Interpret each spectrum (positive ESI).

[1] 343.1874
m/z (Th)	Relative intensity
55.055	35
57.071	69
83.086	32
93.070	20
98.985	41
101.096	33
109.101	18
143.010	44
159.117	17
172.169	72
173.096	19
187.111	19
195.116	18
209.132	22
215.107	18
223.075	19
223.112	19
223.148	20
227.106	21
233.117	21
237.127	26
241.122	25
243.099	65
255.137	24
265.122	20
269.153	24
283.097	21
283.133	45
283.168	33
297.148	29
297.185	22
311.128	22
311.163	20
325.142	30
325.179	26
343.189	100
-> Best ion formula, uncertain: C14H32O7P+. Eluted at 7.5 min.

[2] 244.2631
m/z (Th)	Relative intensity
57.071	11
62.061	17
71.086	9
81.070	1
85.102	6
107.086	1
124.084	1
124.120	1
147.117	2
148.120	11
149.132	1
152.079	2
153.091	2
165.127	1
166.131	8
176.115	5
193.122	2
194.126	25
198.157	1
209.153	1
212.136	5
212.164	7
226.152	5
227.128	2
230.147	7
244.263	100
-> Composition C15H34NO+; not identified further. Eluted at 7.5 min.

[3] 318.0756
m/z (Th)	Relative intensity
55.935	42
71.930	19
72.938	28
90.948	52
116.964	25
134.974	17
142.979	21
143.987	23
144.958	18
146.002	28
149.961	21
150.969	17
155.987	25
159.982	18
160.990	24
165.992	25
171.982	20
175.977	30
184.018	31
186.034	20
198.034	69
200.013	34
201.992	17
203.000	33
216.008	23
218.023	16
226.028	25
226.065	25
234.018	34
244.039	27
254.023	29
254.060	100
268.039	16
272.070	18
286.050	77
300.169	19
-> Reads as iron adduct ion (FeC12H22O6+). Eluted at 7.5 min.

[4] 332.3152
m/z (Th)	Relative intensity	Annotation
57.071	3	C4H9+
70.066	3	C4H8N+
71.086	2	C5H11+
85.102	1	C6H13+
88.076	18	C4H10NO+
102.092	1	C5H12NO+
113.060	2	C6H9O2+
114.063	2
114.072	2
115.075	1
132.102	1	C6H14NO2+
150.112	6	C6H16NO3+ (C13H26 lost)
265.143	1
270.279	18	C17H36NO+ (C2H6O2 lost)
314.305	2
332.315	100	C19H42NO3+ (precursor)
-> C19H42NO3+; most likely C19H41NO3 as [M+H]+. No structure assigned. Eluted at 7.6 min.
Possible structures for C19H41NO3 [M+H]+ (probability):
CCCCCCCCCCCCCN(CCO)CCOCCO (in silico) (0.18)
not listed (0.82)

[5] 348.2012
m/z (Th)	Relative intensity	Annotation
91.055	5	C7H7+
113.060	100	C6H9O2+
214.122	8	C14H16NO+ (C2H14O6 lost)
274.143	14
316.153	13	C15H24O7+•
-> [M+NH4]+ of C16H26O7; best candidate, uncertain: Tetraethylene glycol dimethacrylate, C=C(C)C(=O)OCCOCCOCCOCCOC(=O)C(=C)C. Eluted at 7.7 min.
Possible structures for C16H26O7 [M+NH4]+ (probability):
Tetraethylene glycol dimethacrylate, C=C(C)C(=O)OCCOCCOCCOCCOC(=O)C(=C)C (0.62)
not listed (0.38)

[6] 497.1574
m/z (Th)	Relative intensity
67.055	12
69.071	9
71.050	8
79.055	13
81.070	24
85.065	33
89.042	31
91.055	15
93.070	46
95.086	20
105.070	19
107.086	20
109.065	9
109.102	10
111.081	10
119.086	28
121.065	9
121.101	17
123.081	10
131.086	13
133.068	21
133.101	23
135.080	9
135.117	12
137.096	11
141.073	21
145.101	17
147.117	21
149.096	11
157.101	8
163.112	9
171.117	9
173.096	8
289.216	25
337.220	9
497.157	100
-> Fragments with one fitting formula: 171.117 C13H15+, 163.112 C11H15O+, 149.096 C10H13O+, 147.117 C11H15+, 145.101 C11H13+, 137.096 C9H13O+, 135.117 C10H15+, 135.080 C9H11O+, 133.101 C10H13+, 131.086 C10H11+, 123.081 C8H11O+, 121.101 C9H13+, 121.065 C8H9O+, 119.086 C9H11+, 111.081 C7H11O+, 109.102 C8H13+, 109.065 C7H9O+, 107.086 C8H11+, 105.070 C8H9+, 95.086 C7H11+, 93.070 C7H9+, 91.055 C7H7+, 85.065 C5H9O+, 81.070 C6H9+, 79.055 C6H7+, 71.050 C4H7O+. Often a marker: 91.055 (benzyl or tropylium); isomers are possible. Eluted at 7.7 min.

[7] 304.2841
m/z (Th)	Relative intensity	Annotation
56.050	10	C3H6N+
57.071	12	C4H9+
58.066	11	C3H8N+
71.086	11	C5H11+
74.061	19	C3H8NO+
85.102	6	C6H13+
86.061	4	C4H8NO+
113.060	13	C6H9O2+ (C11H29NO lost)
118.086	5	C5H12NO2+ (C12H26O lost)
122.081	49	C4H12NO3+ (C13H26 lost)
256.263	3	C16H34NO+ (CH4O2 lost)
304.284	100	C17H38NO3+ (precursor)
-> C17H38NO3+; most likely C17H37NO3 as [M+H]+. No structure assigned. Eluted at 7.8 min.
Possible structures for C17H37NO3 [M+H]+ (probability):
N,N-bis(2-hydroxyethyl)tridecan-1-amine oxide, CCCCCCCCCCCCC[N+]([O-])(CCO)CCO (0.49)
not listed (0.51)

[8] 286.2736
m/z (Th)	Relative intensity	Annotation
57.071	7	C4H9+
71.086	5	C5H11+
86.061	24	C4H8NO+
100.076	8	C5H10NO+ (C12H26O lost)
104.071	6	C4H10NO2+ (C13H26 lost)
198.112	4
268.263	100	C17H34NO+ (H2O lost)
286.274	78	C17H36NO2+ (precursor)
-> C17H36NO2+; most likely C17H35NO2 as [M+H]+. No structure assigned. Eluted at 7.8 min.

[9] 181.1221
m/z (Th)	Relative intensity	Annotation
57.071	6	C4H9+ (C7H8O2 lost)
67.055	8	C5H7+ (C6H10O2 lost)
69.071	7	C5H9+ (C6H8O2 lost)
71.050	7	C4H7O+ (C7H10O lost)
79.055	11	C6H7+ (C5H10O2 lost)
81.070	14	C6H9+ (C5H8O2 lost)
83.050	10	C5H7O+ (C6H10O lost)
83.086	5	C6H11+ (C5H6O2 lost)
85.029	6	C4H5O2+ (C7H12 lost)
93.070	28	C7H9+ (C4H8O2 lost)
95.086	22	C7H11+ (C4H6O2 lost)
97.065	17	C6H9O+ (C5H8O lost)
107.086	39	C8H11+ (C3H6O2 lost)
109.029	9	C6H5O2+ (C5H12 lost)
109.101	7	C8H13+ (C3H4O2 lost)
111.044	6	C6H7O2+ (C5H10 lost)
111.081	6	C7H11O+ (C4H6O lost)
119.086	5	C9H11+ (C2H6O2 lost)
121.029	14
121.065	20	C8H9O+ (C3H8O lost)
121.101	100	C9H13+ (C2H4O2 lost)
123.080	16	C8H11O+ (C3H6O lost)
125.060	17	C7H9O2+ (C4H8 lost)
135.080	9	C9H11O+ (C2H6O lost)
135.117	44	C10H15+ (CH2O2 lost)
139.039	74
139.075	11	C8H11O2+ (C3H6 lost)
139.112	8	C9H15O+ (C2H2O lost)
145.101	10	C11H13+ (2 H2O lost)
149.060	8
153.055	10
153.127	13	C10H17O+ (CO lost)
163.075	8
163.112	36	C11H15O+ (H2O lost)
163.148	9
181.122	93	C11H17O2+ (precursor)
-> C11H17O2+; most likely C11H16O2 as [M+H]+. No structure assigned. Eluted at 7.8 min.

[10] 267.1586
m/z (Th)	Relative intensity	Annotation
81.070	27	C6H9+ (C9H14O4 lost)
93.070	22	C7H9+ (C8H14O4 lost)
95.086	23	C7H11+ (C8H12O4 lost)
105.070	22	C8H9+ (C7H14O4 lost)
107.086	21	C8H11+ (C7H12O4 lost)
109.065	21	C7H9O+ (C8H14O3 lost)
109.101	21	C8H13+ (C7H10O4 lost)
111.044	38	C6H7O2+ (C9H16O2 lost)
111.081	17	C7H11O+ (C8H12O3 lost)
119.086	34	C9H11+ (C6H12O4 lost)
121.101	27	C9H13+ (C6H10O4 lost)
123.081	23	C8H11O+ (C7H12O3 lost)
133.101	29	C10H13+ (C5H10O4 lost)
147.080	33	C10H11O+ (C5H12O3 lost)
147.117	29	C11H15+ (C4H8O4 lost)
161.096	20	C11H13O+ (C4H10O3 lost)
161.132	29	C12H17+ (C3H6O4 lost)
165.091	23	C10H13O2+ (C5H10O2 lost)
171.117	27	C13H15+ (C2H8O4 lost)
175.075	22
175.112	19	C12H15O+ (C3H8O3 lost)
179.107	17	C11H15O2+ (C4H8O2 lost)
185.132	28	C14H17+ (CH6O4 lost)
189.127	36	C13H17O+ (C2H6O3 lost)
193.122	20	C12H17O2+ (C3H6O2 lost)
203.143	34	C14H19O+ (CH2O2 + H2O lost)
207.101	43	C12H15O3+ (C3H8O lost)
207.138	33	C13H19O2+ (C2H4O2 lost)
213.127	20	C15H17O+ (3 H2O lost)
217.122	22	C14H17O2+ (CH6O2 lost)
221.153	73	C14H21O2+ (CH2O2 lost)
231.138	48	C15H19O2+ (2 H2O lost)
235.096	18
235.133	31	C14H19O3+ (CH4O lost)
249.148	100	C15H21O3+ (H2O lost)
267.159	59	C15H23O4+ (precursor)
-> C15H23O4+; most likely C15H22O4 as [M+H]+. No structure assigned. Eluted at 7.8 min.
Possible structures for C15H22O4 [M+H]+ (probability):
CC1=COC2OC3(C)CCC4C(C)CCC1C24OO3 (0.12)
Deoxyartemisinin, CC1CCC2C(C)C(=O)OC3OC4(C)CCC1C32O4 (0.04)
not listed (0.84)

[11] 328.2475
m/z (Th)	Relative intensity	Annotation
99.081	5	C6H11O+
140.107	27	C8H14NO+ (C10H20O3 lost)
141.091	4	C8H13O2+ (C10H21NO2 lost)
158.117	100	C8H16NO2+ (C10H18O2 lost)
176.128	51	C8H18NO3+ (C10H16O lost)
310.237	12
328.248	46	C18H34NO4+ (precursor)
-> Likely CC(C)CC1NC(=O)CCCCCCCC(C)OC(=O)CC1O or a close isomer (C18H33NO4, [M+H]+). Eluted at 7.9 min.
Possible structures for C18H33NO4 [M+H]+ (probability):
CC(C)CC1NC(=O)CCCCCCCC(C)OC(=O)CC1O (0.32)
not listed (0.68)

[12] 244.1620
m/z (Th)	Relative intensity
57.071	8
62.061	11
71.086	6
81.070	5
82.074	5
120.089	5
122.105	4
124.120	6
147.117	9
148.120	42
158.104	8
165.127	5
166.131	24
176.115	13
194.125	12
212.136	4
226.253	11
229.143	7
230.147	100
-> Fragments with one fitting formula: 71.086 C5H11+. Eluted at 7.9 min.

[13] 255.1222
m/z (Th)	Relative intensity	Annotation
107.086	4	C8H11+ (C5H8O5 lost)
111.044	7	C6H7O2+ (C7H12O3 lost)
115.039	40	C5H7O3+ (C8H12O2 lost)
149.096	7	C10H13O+ (C3H6O4 lost)
167.034	6	C8H7O4+ (C5H12O lost)
167.107	19	C10H15O2+ (C3H4O3 lost)
177.091	9	C11H13O2+ (C2H6O3 lost)
195.101	100	C11H15O3+ (C2H4O2 lost)
223.096	18	C12H15O4+ (CH4O lost)
227.127	11	C12H19O4+ (CO lost)
255.122	4	C13H19O5+ (precursor)
-> C13H19O5+; most likely C13H18O5 as [M+H]+. No structure assigned. Eluted at 7.9 min.

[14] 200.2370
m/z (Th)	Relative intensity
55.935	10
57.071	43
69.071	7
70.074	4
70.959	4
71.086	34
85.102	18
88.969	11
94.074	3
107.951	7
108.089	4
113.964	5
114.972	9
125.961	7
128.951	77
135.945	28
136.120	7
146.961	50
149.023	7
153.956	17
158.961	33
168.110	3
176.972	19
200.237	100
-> Composition C13H30N+; not identified further. Some main peaks are unassigned, so the spectrum may be mixed. Eluted at 8.0 min.

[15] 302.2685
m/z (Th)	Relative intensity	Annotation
57.071	3	C4H9+
71.086	3	C5H11+
102.055	17	C4H8NO2+
116.071	42	C5H10NO2+ (C12H26O lost)
170.154	2	C10H20NO+ (C7H16O2 lost)
240.268	3	C16H34N+ (CH2O3 lost)
284.258	2	C17H34NO2+ (H2O lost)
302.269	100	C17H36NO3+ (precursor)
-> Likely CCCCCCCCCCCCCNC(C(=O)O)C(C)O or a close isomer (C17H35NO3, [M+H]+). Eluted at 8.1 min.
Possible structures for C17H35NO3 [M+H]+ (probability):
CCCCCCCCCCCCCNC(C(=O)O)C(C)O (0.19)
not listed (0.81)

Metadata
Source given for the study: environmental samples
Preparation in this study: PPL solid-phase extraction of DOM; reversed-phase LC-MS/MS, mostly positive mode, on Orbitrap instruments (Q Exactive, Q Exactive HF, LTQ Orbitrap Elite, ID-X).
Material: algae extract 5% in marine DOM
Extract: PPL solid-phase extraction
Method: laboratory 9
Study: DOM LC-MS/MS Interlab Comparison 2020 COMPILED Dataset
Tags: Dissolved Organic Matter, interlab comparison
